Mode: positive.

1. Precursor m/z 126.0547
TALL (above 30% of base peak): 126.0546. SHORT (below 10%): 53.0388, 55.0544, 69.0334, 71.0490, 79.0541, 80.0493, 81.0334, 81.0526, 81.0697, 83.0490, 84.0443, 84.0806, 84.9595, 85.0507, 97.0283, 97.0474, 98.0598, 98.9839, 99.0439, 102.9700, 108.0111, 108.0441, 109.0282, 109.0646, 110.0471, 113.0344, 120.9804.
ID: C6H8NO2+; most likely C6H7NO2 as [M+H]+. No structure assigned. Observed at 20 s.
Peaks: 53.0388 C4H5+; 55.0544 C4H7+; 69.0334 C4H5O+; 71.0490 C4H7O+; 80.0493 C5H6N+; 81.0334 C5H5O+; 83.0490 C5H7O+; 84.0443 C4H6NO+; 97.0283 C5H5O2+; 98.0598 C5H8NO+; 99.0439 C5H7O2+; 108.0441 C6H6NO+; 109.0282 C6H5O2+; 126.0546 precursor

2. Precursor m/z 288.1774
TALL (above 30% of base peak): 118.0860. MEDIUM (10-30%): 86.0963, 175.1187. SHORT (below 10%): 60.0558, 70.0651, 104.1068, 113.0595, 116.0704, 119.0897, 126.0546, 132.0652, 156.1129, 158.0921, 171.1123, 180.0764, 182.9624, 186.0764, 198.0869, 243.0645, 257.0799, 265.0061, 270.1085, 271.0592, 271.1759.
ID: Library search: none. Formula: undetermined. Small ions: 118.0860 C5H12NO2+, 86.0963 C5H12N+, 70.0651 C4H8N+. Observed at 20 s.

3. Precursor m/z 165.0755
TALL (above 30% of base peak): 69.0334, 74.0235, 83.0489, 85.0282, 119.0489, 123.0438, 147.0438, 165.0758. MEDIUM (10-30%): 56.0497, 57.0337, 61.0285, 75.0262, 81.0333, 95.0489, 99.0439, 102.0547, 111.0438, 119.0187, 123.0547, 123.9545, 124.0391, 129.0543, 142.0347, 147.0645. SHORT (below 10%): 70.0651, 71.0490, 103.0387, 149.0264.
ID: The ion is C6H13O5+. Observed at 20 s.

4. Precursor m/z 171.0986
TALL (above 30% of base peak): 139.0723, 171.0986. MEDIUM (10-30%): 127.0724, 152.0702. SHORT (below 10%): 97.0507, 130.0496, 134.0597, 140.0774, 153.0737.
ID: [M+H]+ of C5H10N6O, probably 2-N-(methoxymethyl)-1,3,5-triazine-2,4,6-triamine, COCNc1nc(N)nc(N)n1. Likely class: Triazines. Observed at 21 s.
Candidates for C5H10N6O [M+H]+, with the chance of each: 2-N-(methoxymethyl)-1,3,5-triazine-2,4,6-triamine, COCNc1nc(N)nc(N)n1 0.73; none of these 0.27

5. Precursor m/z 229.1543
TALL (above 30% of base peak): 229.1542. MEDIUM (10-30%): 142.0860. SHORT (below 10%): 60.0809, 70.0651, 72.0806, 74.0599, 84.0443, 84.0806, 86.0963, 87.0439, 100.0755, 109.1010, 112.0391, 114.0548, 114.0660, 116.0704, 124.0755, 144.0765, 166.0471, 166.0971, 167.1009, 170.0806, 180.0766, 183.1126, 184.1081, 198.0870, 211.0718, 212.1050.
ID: Best ion formula, uncertain: C11H21N2O3+. Observed at 23 s.
Peaks: 60.0809 C3H10N+; 70.0651 C4H8N+; 72.0806 C4H10N+; 74.0599 C3H8NO+; 84.0443 C4H6NO+; 84.0806 C5H10N+; 86.0963 C5H12N+; 87.0439 C4H7O2+; 100.0755 C5H10NO+; 109.1010 C8H13+; 112.0391 C5H6NO2+; 114.0548 C5H8NO2+; 116.0704 C5H10NO2+; 124.0755 C7H10NO+; 142.0860 C7H12NO2+; 170.0806 C8H12NO3+; 183.1126 C9H15N2O2+; 229.1542 precursor

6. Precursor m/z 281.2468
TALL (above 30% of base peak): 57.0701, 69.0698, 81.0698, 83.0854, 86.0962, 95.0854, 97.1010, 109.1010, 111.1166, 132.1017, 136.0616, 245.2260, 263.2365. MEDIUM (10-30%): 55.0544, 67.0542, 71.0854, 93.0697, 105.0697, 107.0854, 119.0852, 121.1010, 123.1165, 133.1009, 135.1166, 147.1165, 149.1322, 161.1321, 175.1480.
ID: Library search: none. Formula: undetermined. Neutral losses: H2O to 263.2365, 2 H2O to 245.2260. Small ions: 149.1322 C11H17+, 135.1166 C10H15+, 123.1165 C9H15+, 121.1010 C9H13+, 111.1166 C8H15+, 109.1010 C8H13+, 107.0854 C8H11+, 97.1010 C7H13+, 95.0854 C7H11+, 93.0697 C7H9+, 83.0854 C6H11+, 81.0698 C6H9+, 71.0854 C5H11+, 69.0698 C5H9+, 67.0542 C5H7+, 57.0701 C4H9+, 55.0544 C4H7+. Observed at 25 s.

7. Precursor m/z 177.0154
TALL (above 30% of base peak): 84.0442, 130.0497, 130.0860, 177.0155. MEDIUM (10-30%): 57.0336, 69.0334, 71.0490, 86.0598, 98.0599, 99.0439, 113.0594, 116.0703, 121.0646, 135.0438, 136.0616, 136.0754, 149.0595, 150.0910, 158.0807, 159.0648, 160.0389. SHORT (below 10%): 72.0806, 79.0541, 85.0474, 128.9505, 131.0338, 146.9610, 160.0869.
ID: The ion is C7H6NaO4+. This ion alone may not settle the call. Much of the strong signal is not assigned to this ion. Observed at 26 s.

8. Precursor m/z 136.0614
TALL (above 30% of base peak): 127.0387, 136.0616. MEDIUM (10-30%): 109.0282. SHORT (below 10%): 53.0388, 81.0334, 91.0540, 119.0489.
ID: Best ion formula, uncertain: C5H6N5+. Much of the strong signal is not assigned to this ion. Observed at 26 s.

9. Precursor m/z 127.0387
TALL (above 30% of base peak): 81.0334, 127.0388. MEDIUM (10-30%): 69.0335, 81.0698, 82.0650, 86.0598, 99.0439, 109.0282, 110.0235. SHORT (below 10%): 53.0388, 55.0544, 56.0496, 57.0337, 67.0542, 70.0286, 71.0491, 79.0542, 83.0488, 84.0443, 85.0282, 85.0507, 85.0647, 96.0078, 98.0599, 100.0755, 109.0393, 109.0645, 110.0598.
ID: The ion is C6H7O3+. Observed at 26 s.

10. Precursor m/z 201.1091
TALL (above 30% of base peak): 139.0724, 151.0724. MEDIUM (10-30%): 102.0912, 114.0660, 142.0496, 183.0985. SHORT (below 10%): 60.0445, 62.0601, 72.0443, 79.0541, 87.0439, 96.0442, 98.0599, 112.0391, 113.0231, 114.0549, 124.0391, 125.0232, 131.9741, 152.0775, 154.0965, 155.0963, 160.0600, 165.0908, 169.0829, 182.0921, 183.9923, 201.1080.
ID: C6H13N6O2+; most likely C6H12N6O2 as [M+H]+. No structure assigned. This scan alone may not settle the call. Observed at 27 s.
Candidates for C6H12N6O2 [M+H]+, with the chance of each: COCNc1nc(N)nc(NCO)n1 0.17; none of these 0.83
Peaks: 60.0445 C2H6NO+; 114.0660 C4H8N3O+; 183.0985 C6H11N6O+; 201.1080 precursor

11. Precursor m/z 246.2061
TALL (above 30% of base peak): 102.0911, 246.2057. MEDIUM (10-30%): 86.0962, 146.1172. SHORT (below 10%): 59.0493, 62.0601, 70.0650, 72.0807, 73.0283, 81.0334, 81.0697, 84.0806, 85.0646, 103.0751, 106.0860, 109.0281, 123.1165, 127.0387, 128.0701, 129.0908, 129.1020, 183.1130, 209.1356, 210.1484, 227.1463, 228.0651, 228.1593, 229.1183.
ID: Best ion formula, uncertain: C13H28NO3+. Observed at 28 s.
Candidates for C13H27NO3 [M+H]+, with the chance of each: CC1(C)CC(O)CC(C)(C)N1CCOCCO (in silico) 0.07; CC(C)(O)CON1C(C)(C)CC(O)CC1(C)C 0.04; none of these 0.89
Peaks: 62.0601 C2H8NO+; 70.0650 C4H8N+; 72.0807 C4H10N+; 73.0283 C3H5O2+; 85.0646 C5H9O+; 86.0962 C5H12N+; 102.0911 C5H12NO+; 103.0751 C5H11O2+; 106.0860 C4H12NO2+; 123.1165 C9H15+; 129.0908 C7H13O2+; 146.1172 C7H16NO2+; 246.2057 precursor

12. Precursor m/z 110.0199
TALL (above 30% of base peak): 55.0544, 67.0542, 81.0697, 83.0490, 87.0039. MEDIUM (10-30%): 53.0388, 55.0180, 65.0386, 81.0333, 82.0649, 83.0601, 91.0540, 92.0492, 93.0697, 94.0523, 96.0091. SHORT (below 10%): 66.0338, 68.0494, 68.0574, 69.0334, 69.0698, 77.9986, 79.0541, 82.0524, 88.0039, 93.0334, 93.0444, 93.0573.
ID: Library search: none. Formula: undetermined. Small ions: 65.0386 C5H5+, 55.0180 C3H3O+. Observed at 28 s.

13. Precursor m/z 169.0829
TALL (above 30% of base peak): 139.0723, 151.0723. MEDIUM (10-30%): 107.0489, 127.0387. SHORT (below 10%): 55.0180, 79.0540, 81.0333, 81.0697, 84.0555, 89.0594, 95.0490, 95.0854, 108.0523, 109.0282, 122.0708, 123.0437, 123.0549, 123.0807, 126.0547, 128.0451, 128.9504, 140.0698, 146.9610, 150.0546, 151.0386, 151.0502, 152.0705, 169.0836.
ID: Best ion formula, uncertain: C5H9N6O+. This ion alone may not settle the call. Observed at 28 s.
Peaks: 84.0555 C3H6N3+; 169.0836 precursor

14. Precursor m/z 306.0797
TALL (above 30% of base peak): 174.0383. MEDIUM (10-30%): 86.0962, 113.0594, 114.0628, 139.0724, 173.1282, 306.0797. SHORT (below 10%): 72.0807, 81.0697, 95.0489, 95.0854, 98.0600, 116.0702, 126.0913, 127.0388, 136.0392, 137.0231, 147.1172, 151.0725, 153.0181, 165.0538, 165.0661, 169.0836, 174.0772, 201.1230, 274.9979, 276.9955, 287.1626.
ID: [M+Na]+ of C10H13N5O5; a weak lead is Guanosine, Nc1nc2c(ncn2C2OC(CO)C(O)C2O)c(=O)[nH]1 or something close to it. This scan alone may not settle the call. Observed at 28 s.
Candidates for C10H13N5O5 [M+Na]+, with the chance of each: Guanosine, Nc1nc2c(ncn2C2OC(CO)C(O)C2O)c(=O)[nH]1 0.31; none of these 0.69
Peaks: 95.0489 C6H7O+; 98.0600 C5H8NO+; 113.0594 C6H9O2+; 126.0913 C7H12NO+; 127.0388 C6H7O3+; 137.0231 C7H5O3+; 151.0725 C7H12NaO2+; 165.0661 C8H9N2O2+; 174.0383 C5H5N5NaO+; 174.0772 C8H8N5+; 306.0797 precursor

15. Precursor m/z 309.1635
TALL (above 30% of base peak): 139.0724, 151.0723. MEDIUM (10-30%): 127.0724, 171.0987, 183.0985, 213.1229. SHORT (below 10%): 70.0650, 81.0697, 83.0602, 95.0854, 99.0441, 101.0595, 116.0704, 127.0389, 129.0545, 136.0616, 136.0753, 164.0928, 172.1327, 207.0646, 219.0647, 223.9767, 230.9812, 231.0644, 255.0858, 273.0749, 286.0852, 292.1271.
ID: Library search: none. Formula: undetermined. Small ions: 172.1327 C9H18NO2+, 136.0753 C8H10NO+, 129.0545 C6H9O3+, 70.0650 C4H8N+. Observed at 29 s.

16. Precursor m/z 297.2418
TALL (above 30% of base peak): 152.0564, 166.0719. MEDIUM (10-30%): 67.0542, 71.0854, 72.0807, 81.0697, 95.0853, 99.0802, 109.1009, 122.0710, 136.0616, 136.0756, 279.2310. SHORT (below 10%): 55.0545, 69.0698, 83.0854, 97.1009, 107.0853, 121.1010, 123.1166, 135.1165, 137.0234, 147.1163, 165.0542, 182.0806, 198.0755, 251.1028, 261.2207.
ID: The ion is C18H33O3+. Much of the strong signal is not assigned to this ion. Observed at 29 s.

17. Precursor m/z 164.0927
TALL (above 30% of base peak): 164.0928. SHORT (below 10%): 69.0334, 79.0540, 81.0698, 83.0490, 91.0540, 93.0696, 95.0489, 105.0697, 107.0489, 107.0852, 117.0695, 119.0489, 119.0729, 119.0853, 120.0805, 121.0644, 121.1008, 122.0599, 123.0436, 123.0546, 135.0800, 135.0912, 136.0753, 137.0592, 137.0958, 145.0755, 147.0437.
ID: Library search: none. Formula: undetermined. Small ions: 136.0753 C8H10NO+, 135.0912 C8H11N2+, 135.0800 C9H11O+, 122.0599 C7H8NO+, 121.0644 C8H9O+, 120.0805 C8H10N+, 119.0853 C9H11+, 117.0695 C9H9+, 107.0852 C8H11+, 107.0489 C7H7O+, 105.0697 C8H9+, 95.0489 C6H7O+, 93.0696 C7H9+, 91.0540 C7H7+. Observed at 30 s.

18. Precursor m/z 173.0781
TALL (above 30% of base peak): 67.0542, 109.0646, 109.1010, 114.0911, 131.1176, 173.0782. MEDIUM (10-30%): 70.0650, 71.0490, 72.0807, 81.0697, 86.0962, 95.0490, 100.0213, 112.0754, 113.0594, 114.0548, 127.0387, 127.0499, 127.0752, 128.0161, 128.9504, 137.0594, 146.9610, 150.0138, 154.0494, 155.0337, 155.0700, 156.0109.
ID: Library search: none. Formula: undetermined. Small ions: 127.0499 C5H7N2O2+, 127.0387 C6H7O3+, 114.0548 C5H8NO2+, 70.0650 C4H8N+. Observed at 30 s.

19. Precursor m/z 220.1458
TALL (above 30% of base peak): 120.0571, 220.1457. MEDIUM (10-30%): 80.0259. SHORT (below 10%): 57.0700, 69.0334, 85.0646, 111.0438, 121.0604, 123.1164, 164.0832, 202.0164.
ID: C11H23ClNO+; most likely C11H22ClNO as [M+H]+. No structure assigned. Likely class: Piperidines. Observed at 30 s.
Candidates for C11H22ClNO [M+H]+, with the chance of each: CC1(C)CC(O)CC(C)(C)N1CCCl (in silico) 0.18; none of these 0.82
Peaks: 80.0259 C2H7ClN+; 85.0646 C5H9O+; 120.0571 C5H11ClN+; 123.1164 C9H15+; 164.0832 C7H15ClNO+; 220.1457 precursor

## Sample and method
Instrument: Q Exactive
Preparation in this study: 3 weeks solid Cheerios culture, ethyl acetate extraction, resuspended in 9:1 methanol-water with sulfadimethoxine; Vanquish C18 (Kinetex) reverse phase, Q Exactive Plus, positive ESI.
Run type: pooled QC
Method: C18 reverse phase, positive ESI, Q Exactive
Project: Chemical and Genetic Fungal Diversity
